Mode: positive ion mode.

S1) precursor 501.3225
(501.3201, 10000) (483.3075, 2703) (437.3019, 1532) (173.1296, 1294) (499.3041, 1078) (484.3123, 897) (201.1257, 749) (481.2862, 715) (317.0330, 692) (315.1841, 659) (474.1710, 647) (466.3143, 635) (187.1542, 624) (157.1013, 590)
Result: Tentative composition C30H45O6+. Elutes at 4.6 min.

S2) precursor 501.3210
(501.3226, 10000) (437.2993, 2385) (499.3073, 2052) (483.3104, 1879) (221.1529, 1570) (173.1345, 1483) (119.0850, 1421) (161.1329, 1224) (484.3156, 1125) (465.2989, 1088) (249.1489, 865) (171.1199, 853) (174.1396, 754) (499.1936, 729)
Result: Tentative composition C30H45O6+. This scan alone may not settle the call. Elutes at 4.6 min.

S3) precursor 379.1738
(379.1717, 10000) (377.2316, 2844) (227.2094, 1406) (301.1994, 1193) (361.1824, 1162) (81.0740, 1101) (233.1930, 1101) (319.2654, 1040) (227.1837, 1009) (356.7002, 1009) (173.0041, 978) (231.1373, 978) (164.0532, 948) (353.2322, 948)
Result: Tentative composition C20H27O7+. This scan alone may not settle the call. Elutes at 4.6 min.

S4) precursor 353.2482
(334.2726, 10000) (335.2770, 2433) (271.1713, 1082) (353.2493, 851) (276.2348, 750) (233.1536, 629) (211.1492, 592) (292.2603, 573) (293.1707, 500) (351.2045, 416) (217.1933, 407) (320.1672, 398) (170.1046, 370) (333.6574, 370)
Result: Tentative composition C24H33O2+. This scan alone may not settle the call. Some main peaks are unassigned, so the spectrum may be mixed. Elutes at 4.6 min.

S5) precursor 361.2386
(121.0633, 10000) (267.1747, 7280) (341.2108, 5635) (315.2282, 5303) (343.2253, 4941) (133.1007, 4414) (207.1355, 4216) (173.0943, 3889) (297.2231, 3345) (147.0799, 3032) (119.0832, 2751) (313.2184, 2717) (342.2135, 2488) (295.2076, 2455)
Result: Ion C22H33O4+, likely [M+H]+ of C22H32O4; structure open. Elutes at 4.6 min.
Peaks: 343.2253: C22H31O3+ loss of H2O; 267.1747: C19H23O+ loss of C3H10O3; 173.0943: C12H13O+; 147.0799: C10H11O+; 133.1007: C10H13+; 121.0633: C8H9O+

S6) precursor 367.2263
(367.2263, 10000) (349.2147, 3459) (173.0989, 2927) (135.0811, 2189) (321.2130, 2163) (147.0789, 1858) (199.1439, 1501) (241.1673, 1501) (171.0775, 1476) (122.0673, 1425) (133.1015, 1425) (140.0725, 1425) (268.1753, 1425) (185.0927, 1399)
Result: Composition C24H31O3+; not identified further. Elutes at 4.6 min.

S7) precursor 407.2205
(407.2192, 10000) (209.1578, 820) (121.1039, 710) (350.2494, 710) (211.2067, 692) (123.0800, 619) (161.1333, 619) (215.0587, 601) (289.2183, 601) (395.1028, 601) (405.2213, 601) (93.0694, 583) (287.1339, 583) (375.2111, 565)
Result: Composition C24H32NaO4+; not identified further. Another ion of the same compound would help confirm this. Elutes at 4.7 min.

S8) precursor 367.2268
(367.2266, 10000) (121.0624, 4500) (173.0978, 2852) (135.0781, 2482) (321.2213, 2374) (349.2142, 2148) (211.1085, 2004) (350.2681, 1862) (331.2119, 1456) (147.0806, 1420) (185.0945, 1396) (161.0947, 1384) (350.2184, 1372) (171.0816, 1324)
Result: Composition C24H31O3+; not identified further. Elutes at 4.7 min.

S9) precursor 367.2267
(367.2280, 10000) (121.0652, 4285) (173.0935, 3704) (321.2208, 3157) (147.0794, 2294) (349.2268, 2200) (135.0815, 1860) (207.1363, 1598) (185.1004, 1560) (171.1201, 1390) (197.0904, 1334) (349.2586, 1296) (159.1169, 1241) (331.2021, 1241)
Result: Composition C24H31O3+; not identified further. This scan alone may not settle the call. Elutes at 4.7 min.

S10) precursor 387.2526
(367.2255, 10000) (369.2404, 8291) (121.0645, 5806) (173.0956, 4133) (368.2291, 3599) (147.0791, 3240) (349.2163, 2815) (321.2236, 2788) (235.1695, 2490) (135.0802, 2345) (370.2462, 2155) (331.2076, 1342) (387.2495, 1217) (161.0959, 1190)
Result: Tentative composition C24H35O4+. Class: Steroids and steroid derivatives. Elutes at 4.7 min.
Peaks: 387.2495: precursor; 369.2404: C24H33O3+ loss of H2O; 235.1695: C15H23O2+; 173.0956: C12H13O+; 161.0959: C11H13O+; 147.0791: C10H11O+; 135.0802: C9H11O+; 121.0645: C8H9O+

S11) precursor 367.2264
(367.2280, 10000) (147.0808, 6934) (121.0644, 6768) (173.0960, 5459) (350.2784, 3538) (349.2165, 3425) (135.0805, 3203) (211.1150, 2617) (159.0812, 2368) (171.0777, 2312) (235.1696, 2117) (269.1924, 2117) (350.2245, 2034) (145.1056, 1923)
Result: Composition C24H31O3+; not identified further. Elutes at 4.7 min.

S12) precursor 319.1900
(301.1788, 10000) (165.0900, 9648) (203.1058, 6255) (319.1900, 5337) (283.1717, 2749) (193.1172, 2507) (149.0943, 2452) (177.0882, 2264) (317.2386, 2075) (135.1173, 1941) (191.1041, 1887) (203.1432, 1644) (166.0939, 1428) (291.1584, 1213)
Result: Ion C19H27O4+, likely [M+H]+ of C19H26O4; structure open. Elutes at 4.7 min.
Peaks: 319.1900: precursor; 301.1788: C19H25O3+ loss of H2O; 291.1584: C17H23O4+ loss of C2H4; 203.1432: C14H19O+; 203.1058: C13H15O2+; 165.0900: C10H13O2+; 135.1173: C10H15+

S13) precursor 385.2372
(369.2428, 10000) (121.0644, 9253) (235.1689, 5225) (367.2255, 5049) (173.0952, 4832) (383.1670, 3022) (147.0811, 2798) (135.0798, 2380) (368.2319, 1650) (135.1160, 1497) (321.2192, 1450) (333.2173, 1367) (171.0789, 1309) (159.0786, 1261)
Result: Composition C24H33O4+; not identified further. Class: Steroids and steroid derivatives. Elutes at 4.7 min.
Peaks: 368.2319: C24H32O3+•; 367.2255: C24H31O3+ loss of H2O; 321.2192: C23H29O+ loss of CH2O2 + H2O; 235.1689: C15H23O2+; 173.0952: C12H13O+; 171.0789: C12H11O+; 135.1160: C10H15+; 135.0798: C9H11O+; 121.0644: C8H9O+
Ranked candidates: CC(C=CC(=O)O)C1CCC2C3CCC4=CC(=O)C=CC4(C)C3CC(O)C12C as [M+H]+: 0.19; CC12C=CC(=O)C=C1CCC1C2CCC2(C)C1C1CCC1C2(O)CCC(=O)O as [M+H]+: 0.07; CC(CCC(=O)O)C1CCC2C3CC(O)C4=CC(=O)C=CC4(C)C3CC(O)C12C as [M+H-H2O]+ (in silico): 0.05; 7alpha,12alpha-Dihydroxy-3-oxochola-1,4-dien-24-oic Acid, CC(CCC(=O)O)C1CCC2C3C(O)CC4=CC(=O)C=CC4(C)C3CC(O)C12C as [M+H-H2O]+: 0.03; none of these: 0.66

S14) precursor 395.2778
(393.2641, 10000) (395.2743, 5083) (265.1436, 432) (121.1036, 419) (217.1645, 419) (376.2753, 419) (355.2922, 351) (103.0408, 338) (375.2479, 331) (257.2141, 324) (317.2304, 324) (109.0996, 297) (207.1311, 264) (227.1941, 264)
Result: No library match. Candidate ion formulas, none certain: C23H39O5+ (39% of fragment height). Elutes at 4.8 min.

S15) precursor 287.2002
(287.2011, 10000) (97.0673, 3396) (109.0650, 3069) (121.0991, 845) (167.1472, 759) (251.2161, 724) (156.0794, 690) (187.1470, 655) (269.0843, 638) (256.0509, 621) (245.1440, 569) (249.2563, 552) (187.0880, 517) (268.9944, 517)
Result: Composition C19H27O2+; not identified further. Elutes at 4.8 min.

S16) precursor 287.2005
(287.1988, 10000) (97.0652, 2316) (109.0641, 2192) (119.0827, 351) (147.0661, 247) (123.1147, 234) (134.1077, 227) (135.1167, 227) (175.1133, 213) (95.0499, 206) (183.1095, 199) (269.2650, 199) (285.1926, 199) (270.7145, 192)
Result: [M+H]+ of C19H26O2; a weak lead is 4-Androstene-3,17-dione, CC12CCC3C(CCC4=CC(=O)CCC43C)C1CCC2=O or something close to it. Class: Steroids and steroid derivatives. Elutes at 4.8 min.
Peaks: 135.1167: C10H15+; 109.0641: C7H9O+; 97.0652: C6H9O+
Ranked candidates for C19H26O2 [M+H]+: 4-Androstene-3,17-dione, CC12CCC3C(CCC4=CC(=O)CCC43C)C1CCC2=O: 0.25; CC1C(=O)CCC2C1CC1C2CCC2=CC(=O)CCC21C: 0.11; CC12CCC3C(=C1CCC2O)CCC1=CC(=O)CCC13C: 0.05; CC12CCCC1C1CCC3=CC(=O)CCC3(C)C1CC2=O: 0.05; CC12CCC(=O)C=C1CCC1C3CCCC(=O)C3CCC12: 0.03; none of these: 0.51

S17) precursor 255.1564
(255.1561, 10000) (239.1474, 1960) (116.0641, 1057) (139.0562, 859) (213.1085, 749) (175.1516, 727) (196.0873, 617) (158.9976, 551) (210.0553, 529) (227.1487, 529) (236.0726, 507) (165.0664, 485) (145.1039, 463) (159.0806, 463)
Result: Tentative composition C12H24NaO4+. This scan alone may not settle the call. Elutes at 4.8 min.

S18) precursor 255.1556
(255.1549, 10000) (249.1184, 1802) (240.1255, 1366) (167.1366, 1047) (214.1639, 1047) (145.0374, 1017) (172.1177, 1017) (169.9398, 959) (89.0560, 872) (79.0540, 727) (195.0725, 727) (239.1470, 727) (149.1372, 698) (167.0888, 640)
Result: Tentative composition C12H24NaO4+. This scan alone may not settle the call. Elutes at 4.8 min.

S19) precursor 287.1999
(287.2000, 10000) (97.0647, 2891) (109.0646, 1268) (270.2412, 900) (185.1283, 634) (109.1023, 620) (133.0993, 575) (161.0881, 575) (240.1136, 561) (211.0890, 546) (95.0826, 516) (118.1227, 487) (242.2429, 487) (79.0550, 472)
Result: Ion C19H27O2+, likely [M+H]+ of C19H26O2; structure open. Elutes at 4.8 min.

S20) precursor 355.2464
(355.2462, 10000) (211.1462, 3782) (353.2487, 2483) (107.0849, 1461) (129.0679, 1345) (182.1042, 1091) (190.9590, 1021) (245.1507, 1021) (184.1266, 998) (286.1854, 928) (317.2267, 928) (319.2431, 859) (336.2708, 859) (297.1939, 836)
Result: Tentative composition C18H36NaO5+. Another ion of the same compound would help confirm this. Elutes at 4.8 min.

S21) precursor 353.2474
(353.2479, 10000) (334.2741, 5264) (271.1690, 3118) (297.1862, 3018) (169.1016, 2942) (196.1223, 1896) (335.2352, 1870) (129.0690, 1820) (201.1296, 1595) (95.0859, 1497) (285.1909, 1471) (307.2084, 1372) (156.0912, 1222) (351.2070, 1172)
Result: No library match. No confident formula. Precursor loses H2O to 335.2352. Small ions: 169.1016 C13H13+, 129.0690 C10H9+, 95.0859 C7H11+. Elutes at 4.8 min.

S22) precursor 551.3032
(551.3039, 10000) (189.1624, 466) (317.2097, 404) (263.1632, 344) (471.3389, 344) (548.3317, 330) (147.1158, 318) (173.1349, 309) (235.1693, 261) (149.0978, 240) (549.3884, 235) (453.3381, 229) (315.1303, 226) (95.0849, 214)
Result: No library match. No confident formula. Small ions: 147.1158 C11H15+, 95.0849 C7H11+. Elutes at 4.9 min.

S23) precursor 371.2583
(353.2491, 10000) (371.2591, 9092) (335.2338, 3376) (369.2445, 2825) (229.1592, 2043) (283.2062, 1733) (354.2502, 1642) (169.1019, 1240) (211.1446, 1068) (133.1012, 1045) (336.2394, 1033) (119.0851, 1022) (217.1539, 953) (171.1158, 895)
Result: Composition C24H35O3+; not identified further. This scan alone may not settle the call. Elutes at 4.9 min.

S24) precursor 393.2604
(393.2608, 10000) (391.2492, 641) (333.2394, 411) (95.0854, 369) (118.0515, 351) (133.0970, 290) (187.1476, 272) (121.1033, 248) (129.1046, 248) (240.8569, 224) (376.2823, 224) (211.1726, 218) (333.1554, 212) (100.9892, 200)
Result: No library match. No confident formula. Precursor loses C2H4O2 to 333.2394. Small ions: 95.0854 C7H11+. Elutes at 4.9 min.

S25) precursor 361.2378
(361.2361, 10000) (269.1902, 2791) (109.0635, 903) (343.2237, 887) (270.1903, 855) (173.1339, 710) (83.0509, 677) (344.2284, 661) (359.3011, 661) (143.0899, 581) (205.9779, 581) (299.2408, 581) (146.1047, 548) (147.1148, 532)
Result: Composition C22H33O4+; not identified further. Elutes at 4.9 min.

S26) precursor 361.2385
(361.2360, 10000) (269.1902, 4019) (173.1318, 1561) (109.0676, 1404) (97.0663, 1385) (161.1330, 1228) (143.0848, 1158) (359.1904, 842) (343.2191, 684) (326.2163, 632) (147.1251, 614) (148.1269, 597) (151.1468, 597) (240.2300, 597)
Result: Ion C22H33O4+, likely [M+H]+ of C22H32O4; structure open. Elutes at 4.9 min.

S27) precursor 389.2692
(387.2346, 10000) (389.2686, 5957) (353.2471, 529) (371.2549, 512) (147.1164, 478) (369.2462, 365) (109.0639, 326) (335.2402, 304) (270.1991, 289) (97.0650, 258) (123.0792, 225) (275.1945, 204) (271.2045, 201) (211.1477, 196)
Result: Composition C24H37O4+; not identified further. This scan alone may not settle the call. Some main peaks are unassigned, so the spectrum may be mixed. Elutes at 4.9 min.

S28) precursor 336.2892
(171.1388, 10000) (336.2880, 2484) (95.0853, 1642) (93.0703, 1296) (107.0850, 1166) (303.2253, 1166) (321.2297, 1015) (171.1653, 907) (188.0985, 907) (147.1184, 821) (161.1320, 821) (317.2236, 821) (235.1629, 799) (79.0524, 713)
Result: Composition C21H38NO2+; not identified further. Elutes at 4.9 min.

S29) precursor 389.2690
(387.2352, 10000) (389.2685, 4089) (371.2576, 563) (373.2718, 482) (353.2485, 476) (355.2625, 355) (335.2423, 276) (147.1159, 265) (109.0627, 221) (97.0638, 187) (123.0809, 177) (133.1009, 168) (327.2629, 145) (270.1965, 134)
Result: Composition C24H37O4+; not identified further. This scan alone may not settle the call. Some main peaks are unassigned, so the spectrum may be mixed. Elutes at 4.9 min.

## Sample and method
Organism: Homo sapiens
Acquired on: maXis
Study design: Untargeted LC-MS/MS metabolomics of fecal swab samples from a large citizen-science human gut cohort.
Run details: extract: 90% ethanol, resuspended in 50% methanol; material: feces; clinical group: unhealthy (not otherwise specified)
Project: AmericanGut3K dataset
Tags: Fecal
